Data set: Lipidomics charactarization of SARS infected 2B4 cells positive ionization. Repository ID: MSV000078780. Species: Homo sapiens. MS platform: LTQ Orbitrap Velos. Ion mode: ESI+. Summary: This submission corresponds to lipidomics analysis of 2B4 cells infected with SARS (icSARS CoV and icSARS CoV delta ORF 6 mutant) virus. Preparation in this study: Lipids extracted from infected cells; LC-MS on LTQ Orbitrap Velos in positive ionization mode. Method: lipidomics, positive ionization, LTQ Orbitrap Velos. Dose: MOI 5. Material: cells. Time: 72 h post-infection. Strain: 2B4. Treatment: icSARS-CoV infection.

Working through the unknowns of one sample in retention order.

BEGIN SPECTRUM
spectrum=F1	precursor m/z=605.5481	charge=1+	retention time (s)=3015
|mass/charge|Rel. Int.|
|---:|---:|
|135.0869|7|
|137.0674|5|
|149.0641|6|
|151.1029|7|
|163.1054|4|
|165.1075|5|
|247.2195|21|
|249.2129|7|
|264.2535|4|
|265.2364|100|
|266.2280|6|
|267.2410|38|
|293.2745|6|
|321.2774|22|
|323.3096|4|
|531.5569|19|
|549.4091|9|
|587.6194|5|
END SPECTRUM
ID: The ion is C39H73O4+. A better scan would help confirm this.

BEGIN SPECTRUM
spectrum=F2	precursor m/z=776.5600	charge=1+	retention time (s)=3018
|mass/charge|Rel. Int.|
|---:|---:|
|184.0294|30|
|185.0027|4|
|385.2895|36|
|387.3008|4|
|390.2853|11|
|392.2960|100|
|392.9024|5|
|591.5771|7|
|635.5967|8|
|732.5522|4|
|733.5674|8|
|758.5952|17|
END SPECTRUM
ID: Best ion formula, uncertain: C45H79NO7P+. A better scan would help confirm this. Confidence 0.68.
Fragment ions: 385.2895: C29H37+; 387.3008: C22H44O3P+; 392.2960: C27H38NO+

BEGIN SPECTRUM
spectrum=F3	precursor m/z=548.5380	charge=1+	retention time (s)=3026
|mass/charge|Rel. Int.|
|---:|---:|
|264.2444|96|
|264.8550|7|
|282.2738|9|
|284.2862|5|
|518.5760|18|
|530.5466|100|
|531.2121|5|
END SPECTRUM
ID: Reads as inorganic or metal-containing ion. Confidence 0.80.

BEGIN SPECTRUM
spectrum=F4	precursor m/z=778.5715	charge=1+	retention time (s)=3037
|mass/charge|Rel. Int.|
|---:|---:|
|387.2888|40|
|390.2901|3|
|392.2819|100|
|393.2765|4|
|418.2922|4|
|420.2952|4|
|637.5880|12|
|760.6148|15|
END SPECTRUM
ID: Best ion formula, uncertain: C45H81NO7P+. Confidence 0.70.
Fragment ions: 387.2888: C25H39O3+; 637.5880: C44H77O2+

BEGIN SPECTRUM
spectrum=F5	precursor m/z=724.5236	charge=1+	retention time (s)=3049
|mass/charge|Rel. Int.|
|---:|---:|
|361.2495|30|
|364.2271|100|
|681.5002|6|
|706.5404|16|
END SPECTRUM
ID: Best ion formula, uncertain: C41H75NO7P+. A better scan would help confirm this. Confidence 0.72.
Fragment ions: 361.2495: C19H38O4P+; 364.2271: C24H30NO2+

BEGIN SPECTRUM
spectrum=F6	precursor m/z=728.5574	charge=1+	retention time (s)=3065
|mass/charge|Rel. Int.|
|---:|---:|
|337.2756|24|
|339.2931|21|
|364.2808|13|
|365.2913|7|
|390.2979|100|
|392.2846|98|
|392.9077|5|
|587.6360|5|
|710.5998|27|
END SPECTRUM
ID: Best ion formula, uncertain: C41H79NO7P+. Likely class: Glycerophospholipids. Confidence 0.86.
Fragment ions: 337.2756: C24H35N+•; 339.2931: C24H37N+•; 390.2979: C24H40NO3+

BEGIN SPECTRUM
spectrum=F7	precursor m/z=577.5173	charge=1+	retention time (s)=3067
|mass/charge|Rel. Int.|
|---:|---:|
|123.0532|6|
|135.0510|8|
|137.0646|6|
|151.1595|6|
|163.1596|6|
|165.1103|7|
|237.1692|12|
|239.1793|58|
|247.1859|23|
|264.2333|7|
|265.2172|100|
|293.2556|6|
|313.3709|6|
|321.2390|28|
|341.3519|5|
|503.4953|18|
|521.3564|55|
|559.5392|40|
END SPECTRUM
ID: Best ion formula, uncertain: C37H69O4+. A better scan would help confirm this.

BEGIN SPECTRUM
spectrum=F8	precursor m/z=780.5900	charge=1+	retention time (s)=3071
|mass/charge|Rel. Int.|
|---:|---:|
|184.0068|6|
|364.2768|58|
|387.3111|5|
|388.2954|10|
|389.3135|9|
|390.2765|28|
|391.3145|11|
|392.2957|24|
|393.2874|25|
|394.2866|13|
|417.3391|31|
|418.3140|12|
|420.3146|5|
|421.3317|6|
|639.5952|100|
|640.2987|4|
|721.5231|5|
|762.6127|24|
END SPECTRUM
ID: Best ion formula, uncertain: C45H83NO7P+. A better scan would help confirm this. Confidence 0.67.
Fragment ions: 388.2954: C21H43NO3P+; 392.2957: C27H38NO+; 393.2874: C23H39NO4+•; 417.3391: C30H43N+•; 421.3317: C26H45O4+

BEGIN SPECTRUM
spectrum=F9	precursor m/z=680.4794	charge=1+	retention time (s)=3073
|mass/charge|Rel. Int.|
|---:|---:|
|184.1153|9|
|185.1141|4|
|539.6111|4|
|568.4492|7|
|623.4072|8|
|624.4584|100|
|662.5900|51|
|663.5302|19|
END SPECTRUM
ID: Best ion formula, uncertain: C42H67NO4P+. Another ion of the same compound would help confirm this.

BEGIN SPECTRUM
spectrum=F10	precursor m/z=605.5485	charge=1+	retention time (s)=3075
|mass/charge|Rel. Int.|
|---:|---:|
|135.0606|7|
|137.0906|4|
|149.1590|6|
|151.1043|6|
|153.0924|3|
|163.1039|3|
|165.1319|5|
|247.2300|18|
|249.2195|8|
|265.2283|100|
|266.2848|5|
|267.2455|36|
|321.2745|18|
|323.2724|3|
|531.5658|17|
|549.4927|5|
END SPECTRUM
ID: The ion is C39H73O4+. A better scan would help confirm this.

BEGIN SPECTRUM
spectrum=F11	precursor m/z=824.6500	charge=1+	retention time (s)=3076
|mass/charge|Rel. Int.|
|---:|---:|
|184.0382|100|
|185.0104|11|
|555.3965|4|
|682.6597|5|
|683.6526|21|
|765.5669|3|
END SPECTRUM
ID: Best ion formula, uncertain: C48H91NO7P+. Confidence 0.54.
Fragment ions: 184.0382: C11H6NO2+

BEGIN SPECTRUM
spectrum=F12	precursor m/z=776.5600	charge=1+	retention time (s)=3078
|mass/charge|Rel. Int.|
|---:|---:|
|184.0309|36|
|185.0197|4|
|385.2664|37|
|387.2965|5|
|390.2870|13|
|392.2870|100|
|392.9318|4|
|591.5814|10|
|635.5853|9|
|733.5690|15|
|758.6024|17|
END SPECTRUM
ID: Best ion formula, uncertain: C45H79NO7P+. A better scan would help confirm this.

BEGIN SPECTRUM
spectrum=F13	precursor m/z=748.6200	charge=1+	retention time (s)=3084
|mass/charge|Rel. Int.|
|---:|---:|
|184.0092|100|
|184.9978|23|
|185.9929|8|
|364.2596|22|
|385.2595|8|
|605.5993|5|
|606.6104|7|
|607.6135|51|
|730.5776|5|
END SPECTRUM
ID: The ion is C42H87NO7P+. A better scan would help confirm this. Some main peaks are unassigned, so the spectrum may be mixed.

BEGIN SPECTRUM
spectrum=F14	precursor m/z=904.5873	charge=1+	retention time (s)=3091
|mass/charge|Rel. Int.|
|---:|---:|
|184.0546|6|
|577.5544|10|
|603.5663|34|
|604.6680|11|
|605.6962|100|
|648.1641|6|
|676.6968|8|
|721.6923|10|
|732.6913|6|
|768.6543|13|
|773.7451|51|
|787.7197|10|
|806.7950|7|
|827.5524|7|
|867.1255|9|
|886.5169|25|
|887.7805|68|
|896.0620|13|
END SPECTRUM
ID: Best ion formula, uncertain: C47H87NO13P+. Some main peaks are unassigned, so the spectrum may be mixed.

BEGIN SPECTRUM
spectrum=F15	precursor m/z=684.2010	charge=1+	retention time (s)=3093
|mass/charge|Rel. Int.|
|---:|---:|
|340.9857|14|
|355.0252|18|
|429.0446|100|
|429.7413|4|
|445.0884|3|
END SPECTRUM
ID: Reads as siloxane background ion. A better scan would help confirm this. Confidence 0.93.

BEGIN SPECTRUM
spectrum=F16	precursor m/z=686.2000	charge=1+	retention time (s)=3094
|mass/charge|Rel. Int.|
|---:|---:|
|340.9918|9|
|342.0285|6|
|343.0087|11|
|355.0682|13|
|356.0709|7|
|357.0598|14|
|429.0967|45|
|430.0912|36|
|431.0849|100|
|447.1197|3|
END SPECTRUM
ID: Reads as siloxane background ion. A better scan would help confirm this. Confidence 0.93.

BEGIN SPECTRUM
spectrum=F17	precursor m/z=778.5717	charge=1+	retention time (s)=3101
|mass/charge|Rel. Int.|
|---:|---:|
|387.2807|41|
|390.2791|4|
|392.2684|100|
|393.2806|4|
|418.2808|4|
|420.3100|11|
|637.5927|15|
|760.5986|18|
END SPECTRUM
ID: The ion is C45H81NO7P+. Likely class: Glycerophospholipids. A better scan would help confirm this. Confidence 0.96.
Fragment ions: 390.2791: C27H36NO+; 420.3100: C25H42NO4+; 637.5927: C44H77O2+

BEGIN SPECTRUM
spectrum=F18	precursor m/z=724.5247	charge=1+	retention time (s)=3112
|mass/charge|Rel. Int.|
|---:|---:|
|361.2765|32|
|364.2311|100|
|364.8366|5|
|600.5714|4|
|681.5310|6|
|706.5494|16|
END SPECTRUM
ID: Best ion formula, uncertain: C41H75NO7P+.

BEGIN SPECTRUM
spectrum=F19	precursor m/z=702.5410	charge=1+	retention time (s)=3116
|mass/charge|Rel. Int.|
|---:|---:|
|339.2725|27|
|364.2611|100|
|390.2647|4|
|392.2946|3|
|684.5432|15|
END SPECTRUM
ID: Best ion formula, uncertain: C39H77NO7P+. Likely class: Glycerophospholipids. A better scan would help confirm this. Confidence 0.80.

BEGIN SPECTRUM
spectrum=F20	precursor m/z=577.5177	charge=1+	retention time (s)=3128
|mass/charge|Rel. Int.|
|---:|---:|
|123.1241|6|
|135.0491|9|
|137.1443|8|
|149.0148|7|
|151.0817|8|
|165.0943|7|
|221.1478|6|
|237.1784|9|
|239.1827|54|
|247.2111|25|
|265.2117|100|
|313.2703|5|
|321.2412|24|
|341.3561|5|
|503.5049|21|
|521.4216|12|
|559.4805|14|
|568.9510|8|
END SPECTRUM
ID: The ion is C37H69O4+. A better scan would help confirm this.

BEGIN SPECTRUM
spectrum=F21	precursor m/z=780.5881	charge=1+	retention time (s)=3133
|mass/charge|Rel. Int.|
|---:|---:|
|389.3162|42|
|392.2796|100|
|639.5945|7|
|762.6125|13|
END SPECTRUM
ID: Best ion formula, uncertain: C45H83NO7P+.
Fragment ions: 389.3162: C22H46O3P+; 392.2796: C23H38NO4+

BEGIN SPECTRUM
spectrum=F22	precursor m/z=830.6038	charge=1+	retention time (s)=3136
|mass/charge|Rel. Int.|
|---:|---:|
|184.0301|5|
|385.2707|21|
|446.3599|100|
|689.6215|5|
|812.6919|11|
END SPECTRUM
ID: Best ion formula, uncertain: C49H85NO7P+.

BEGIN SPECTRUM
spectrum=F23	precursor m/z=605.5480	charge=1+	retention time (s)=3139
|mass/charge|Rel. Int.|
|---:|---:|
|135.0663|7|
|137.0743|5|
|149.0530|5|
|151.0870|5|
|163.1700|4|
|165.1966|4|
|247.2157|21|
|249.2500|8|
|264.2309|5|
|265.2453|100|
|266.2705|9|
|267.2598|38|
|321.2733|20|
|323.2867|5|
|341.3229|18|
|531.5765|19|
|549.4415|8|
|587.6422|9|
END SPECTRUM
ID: The ion is C39H73O4+. A better scan would help confirm this.

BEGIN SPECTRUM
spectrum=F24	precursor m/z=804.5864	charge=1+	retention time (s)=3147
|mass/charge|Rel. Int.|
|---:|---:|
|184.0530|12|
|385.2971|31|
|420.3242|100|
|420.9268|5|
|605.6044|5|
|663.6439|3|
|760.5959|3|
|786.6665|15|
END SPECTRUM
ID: The ion is C47H83NO7P+. Likely class: Glycerophospholipids. A better scan would help confirm this. Confidence 0.96.
Fragment ions: 385.2971: C25H39NO2+•

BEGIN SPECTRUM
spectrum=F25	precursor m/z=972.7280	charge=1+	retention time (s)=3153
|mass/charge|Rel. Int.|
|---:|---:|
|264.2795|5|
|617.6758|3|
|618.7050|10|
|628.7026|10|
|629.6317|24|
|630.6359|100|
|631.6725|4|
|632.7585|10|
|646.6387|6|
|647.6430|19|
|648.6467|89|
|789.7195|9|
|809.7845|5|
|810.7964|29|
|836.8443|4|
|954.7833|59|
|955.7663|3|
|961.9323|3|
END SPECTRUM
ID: Best ion formula, uncertain: C54H102NO13+. A better scan would help confirm this.
